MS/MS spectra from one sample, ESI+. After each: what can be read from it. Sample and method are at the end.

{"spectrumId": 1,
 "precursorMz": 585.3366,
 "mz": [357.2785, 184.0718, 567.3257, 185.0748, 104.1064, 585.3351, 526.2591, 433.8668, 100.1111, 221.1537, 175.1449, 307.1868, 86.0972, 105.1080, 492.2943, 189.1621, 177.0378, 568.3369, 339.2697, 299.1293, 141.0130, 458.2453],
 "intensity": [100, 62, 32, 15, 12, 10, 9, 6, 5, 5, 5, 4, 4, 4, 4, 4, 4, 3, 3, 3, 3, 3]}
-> Precursor loses H2O to 567.3257. Fragments with one fitting formula: 104.1064 C5H14NO+, 100.1111 C6H14N+.

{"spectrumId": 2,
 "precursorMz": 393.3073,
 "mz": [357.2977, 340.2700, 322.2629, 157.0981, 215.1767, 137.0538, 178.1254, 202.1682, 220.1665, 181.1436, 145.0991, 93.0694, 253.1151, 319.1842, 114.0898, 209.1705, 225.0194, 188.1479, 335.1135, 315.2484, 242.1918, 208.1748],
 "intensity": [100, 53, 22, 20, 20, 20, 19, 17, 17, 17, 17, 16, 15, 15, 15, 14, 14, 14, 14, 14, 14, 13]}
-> Fragments with one fitting formula: 93.0694 C7H9+.

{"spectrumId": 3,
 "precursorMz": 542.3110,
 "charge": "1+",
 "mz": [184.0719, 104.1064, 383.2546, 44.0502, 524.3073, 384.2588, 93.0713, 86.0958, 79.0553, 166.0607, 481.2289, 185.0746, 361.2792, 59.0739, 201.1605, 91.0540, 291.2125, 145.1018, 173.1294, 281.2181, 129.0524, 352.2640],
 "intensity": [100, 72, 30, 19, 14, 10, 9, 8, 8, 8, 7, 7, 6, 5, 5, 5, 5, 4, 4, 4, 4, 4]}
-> Fragments with one fitting formula: 104.1064 C5H14NO+, 91.0540 C7H7+, 86.0958 C5H12N+, 79.0553 C6H7+, 44.0502 C2H6N+. Often a marker: 104.1064 (choline); isomers are possible.

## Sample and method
Organism: Homo sapiens
Acquired on: 6545 Q-TOF LC/MS
Dataset: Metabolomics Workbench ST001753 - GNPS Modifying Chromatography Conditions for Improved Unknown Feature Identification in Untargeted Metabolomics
